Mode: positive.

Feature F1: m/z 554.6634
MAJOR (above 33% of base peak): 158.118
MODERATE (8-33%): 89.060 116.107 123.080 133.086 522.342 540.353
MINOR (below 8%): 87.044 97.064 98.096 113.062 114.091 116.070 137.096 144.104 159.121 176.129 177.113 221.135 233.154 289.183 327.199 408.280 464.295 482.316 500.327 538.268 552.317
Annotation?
Fragments with one fitting formula: 158.118 C8H16NO2+, 133.086 C6H13O3+, 123.080 C8H11O+, 116.107 C6H14NO+, 116.070 C5H10NO2+, 89.060 C4H9O2+, 87.044 C4H7O2+. Elutes at 3.9 min.

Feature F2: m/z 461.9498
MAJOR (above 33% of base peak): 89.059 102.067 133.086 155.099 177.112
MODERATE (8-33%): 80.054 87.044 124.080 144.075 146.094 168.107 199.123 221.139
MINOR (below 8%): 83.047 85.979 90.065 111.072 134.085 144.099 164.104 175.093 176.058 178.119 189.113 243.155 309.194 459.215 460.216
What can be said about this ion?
Fragments with one fitting formula: 133.086 C6H13O3+, 89.059 C4H9O2+, 87.044 C4H7O2+. Elutes at 3.9 min.

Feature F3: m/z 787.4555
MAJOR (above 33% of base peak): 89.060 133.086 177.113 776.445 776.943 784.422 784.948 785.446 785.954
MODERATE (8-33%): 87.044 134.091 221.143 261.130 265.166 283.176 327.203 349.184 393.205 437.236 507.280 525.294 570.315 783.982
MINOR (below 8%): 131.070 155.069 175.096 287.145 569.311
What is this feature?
Fragments with one fitting formula: 133.086 C6H13O3+, 131.070 C6H11O3+, 89.060 C4H9O2+, 87.044 C4H7O2+. Elutes at 3.8 min.

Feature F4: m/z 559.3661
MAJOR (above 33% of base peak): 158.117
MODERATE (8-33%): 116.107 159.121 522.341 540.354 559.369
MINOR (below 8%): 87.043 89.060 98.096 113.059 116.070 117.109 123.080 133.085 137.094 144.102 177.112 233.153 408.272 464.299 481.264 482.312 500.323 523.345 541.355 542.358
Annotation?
Fragments with one fitting formula: 158.117 C8H16NO2+, 123.080 C8H11O+, 116.107 C6H14NO+, 116.070 C5H10NO2+. Elutes at 3.8 min.

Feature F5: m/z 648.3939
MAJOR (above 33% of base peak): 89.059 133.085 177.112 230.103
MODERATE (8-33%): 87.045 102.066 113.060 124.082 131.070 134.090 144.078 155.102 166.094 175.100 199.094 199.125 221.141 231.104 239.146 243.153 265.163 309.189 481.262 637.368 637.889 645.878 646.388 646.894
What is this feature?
Tentative composition C32H58NO12+. A better scan would help confirm this. Confidence 0.80. Elutes at 3.9 min.
Assigned peaks: 87.045: C4H7O2+; 89.059: C4H9O2+; 113.060: C6H9O2+; 131.070: C6H11O3+; 133.085: C6H13O3+; 177.112: C8H17O4+; 221.141: C13H19NO2+•; 265.163: C12H25O6+; 309.189: C14H29O7+; 481.262: C22H41O11+ loss of C10H17NO

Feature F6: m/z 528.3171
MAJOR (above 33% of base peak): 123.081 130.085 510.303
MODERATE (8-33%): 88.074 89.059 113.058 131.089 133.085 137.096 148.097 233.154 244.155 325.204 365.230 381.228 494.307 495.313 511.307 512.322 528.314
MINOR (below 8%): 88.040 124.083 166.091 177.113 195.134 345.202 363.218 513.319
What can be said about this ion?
Fragments with one fitting formula: 148.097 C6H14NO3+, 137.096 C9H13O+, 89.059 C4H9O2+. Elutes at 3.9 min.

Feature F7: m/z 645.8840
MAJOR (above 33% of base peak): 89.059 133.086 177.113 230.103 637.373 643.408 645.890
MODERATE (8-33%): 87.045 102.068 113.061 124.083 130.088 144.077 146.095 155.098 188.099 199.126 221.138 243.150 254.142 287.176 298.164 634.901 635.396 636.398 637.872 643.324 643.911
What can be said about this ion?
Fragments with one fitting formula: 144.077 C5H10N3O2+, 89.059 C4H9O2+. Elutes at 3.8 min.

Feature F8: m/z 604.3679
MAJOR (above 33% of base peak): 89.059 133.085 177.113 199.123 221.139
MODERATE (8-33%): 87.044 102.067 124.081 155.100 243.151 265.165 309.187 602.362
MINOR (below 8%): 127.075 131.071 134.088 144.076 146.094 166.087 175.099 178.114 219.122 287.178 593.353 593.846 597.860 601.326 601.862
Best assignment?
Tentative composition C30H54NO11+. A better scan would help confirm this. Confidence 0.83. Elutes at 3.8 min.
Assigned peaks: 87.044: C4H7O2+; 89.059: C4H9O2+; 127.075: C7H11O2+; 131.071: C6H11O3+; 133.085: C6H13O3+; 221.139: C10H21O5+; 265.165: C12H25O6+; 287.178: C22H23+

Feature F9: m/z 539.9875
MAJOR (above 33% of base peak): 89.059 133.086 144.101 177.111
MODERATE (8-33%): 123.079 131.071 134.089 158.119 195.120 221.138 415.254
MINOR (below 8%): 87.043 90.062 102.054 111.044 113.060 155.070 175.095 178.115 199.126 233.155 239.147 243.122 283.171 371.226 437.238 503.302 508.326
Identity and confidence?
Fragments with one fitting formula: 155.070 C8H11O3+, 144.101 C7H14NO2+, 133.086 C6H13O3+, 131.071 C6H11O3+, 113.060 C6H9O2+, 111.044 C6H7O2+, 89.059 C4H9O2+. Elutes at 3.8 min.

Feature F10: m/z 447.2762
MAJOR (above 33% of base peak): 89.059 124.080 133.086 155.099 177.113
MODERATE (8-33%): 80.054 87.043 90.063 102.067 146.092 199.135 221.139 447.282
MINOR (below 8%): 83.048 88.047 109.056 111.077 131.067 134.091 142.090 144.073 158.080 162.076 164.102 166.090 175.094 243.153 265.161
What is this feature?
Tentative composition C26H39O6+. Another ion of the same compound would help confirm this. Elutes at 3.9 min.

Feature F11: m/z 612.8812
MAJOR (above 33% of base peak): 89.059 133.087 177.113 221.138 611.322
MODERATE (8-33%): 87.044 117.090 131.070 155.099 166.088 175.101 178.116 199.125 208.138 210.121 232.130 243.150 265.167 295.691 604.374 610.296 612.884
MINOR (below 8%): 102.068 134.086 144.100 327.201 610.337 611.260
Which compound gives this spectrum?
Fragments with one fitting formula: 131.070 C6H11O3+, 89.059 C4H9O2+, 87.044 C4H7O2+. Elutes at 3.8 min.

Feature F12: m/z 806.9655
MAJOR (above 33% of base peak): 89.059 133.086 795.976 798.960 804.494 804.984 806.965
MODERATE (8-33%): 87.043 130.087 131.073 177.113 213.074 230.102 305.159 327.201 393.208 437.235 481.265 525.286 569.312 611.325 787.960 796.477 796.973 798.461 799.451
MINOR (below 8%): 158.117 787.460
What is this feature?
Fragments with one fitting formula: 158.117 C8H16NO2+, 133.086 C6H13O3+, 89.059 C4H9O2+, 87.043 C4H7O2+. Elutes at 3.8 min.

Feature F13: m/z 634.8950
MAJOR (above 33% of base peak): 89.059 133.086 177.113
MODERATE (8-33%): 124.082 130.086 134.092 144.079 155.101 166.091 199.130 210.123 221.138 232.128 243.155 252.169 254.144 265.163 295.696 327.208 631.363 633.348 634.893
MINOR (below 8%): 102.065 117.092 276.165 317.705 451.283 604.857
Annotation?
Fragments with one fitting formula: 133.086 C6H13O3+, 130.086 C6H12NO2+. Elutes at 3.8 min.

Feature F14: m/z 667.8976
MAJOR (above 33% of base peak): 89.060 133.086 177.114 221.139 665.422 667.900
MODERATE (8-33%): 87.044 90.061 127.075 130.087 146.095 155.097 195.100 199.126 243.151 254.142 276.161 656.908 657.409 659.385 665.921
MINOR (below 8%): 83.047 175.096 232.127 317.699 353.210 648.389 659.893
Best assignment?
Fragments with one fitting formula: 133.086 C6H13O3+, 127.075 C7H11O2+, 89.060 C4H9O2+, 87.044 C4H7O2+. Elutes at 3.9 min.

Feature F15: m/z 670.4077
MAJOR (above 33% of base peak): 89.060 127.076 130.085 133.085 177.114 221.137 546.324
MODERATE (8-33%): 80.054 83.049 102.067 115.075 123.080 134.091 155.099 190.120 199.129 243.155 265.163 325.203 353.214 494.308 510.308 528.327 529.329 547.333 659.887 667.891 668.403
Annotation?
Fragments with one fitting formula: 133.085 C6H13O3+, 123.080 C8H11O+, 115.075 C6H11O2+, 89.060 C4H9O2+, 83.049 C5H7O+. Elutes at 3.9 min.

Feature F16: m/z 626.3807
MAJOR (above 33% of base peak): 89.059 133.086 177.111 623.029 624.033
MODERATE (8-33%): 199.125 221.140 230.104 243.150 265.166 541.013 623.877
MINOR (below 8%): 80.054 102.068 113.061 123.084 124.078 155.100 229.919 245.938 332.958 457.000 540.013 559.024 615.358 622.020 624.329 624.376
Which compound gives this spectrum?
Fragments with one fitting formula: 133.086 C6H13O3+, 89.059 C4H9O2+. Elutes at 3.8 min.

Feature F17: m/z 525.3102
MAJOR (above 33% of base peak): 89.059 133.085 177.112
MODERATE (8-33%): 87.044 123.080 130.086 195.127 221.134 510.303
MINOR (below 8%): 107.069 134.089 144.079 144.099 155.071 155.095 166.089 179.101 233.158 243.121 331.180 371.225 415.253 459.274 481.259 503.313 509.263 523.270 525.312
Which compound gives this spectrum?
Fragments with one fitting formula: 133.085 C6H13O3+, 130.086 C6H12NO2+, 123.080 C8H11O+, 89.059 C4H9O2+, 87.044 C4H7O2+. Elutes at 3.8 min.

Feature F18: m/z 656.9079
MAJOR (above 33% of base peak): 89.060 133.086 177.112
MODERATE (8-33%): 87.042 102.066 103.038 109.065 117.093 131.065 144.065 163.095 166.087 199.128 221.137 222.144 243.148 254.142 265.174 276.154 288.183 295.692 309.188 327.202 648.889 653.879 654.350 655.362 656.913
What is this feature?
Fragments with one fitting formula: 144.065 C6H10NO3+, 109.065 C7H9O+, 102.066 C3H8N3O+, 89.060 C4H9O2+. Elutes at 3.9 min.

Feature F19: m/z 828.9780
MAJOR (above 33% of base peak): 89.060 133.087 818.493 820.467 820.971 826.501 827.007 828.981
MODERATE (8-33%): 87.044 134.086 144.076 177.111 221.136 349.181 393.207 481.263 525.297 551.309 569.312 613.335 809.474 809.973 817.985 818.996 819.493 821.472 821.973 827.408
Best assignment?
Fragments with one fitting formula: 144.076 C5H10N3O2+, 89.060 C4H9O2+, 87.044 C4H7O2+. Elutes at 3.8 min.

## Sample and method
Organism: Homo sapiens
MS platform: maXis impact HD
Study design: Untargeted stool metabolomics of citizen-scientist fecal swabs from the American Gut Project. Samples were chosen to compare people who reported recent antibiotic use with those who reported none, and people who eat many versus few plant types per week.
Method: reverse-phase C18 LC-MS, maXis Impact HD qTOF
Extract: 90% ethanol-water
Material: stool (fecal swab)
Dataset: American Gut Phase 1 - Metabolomics
MassIVE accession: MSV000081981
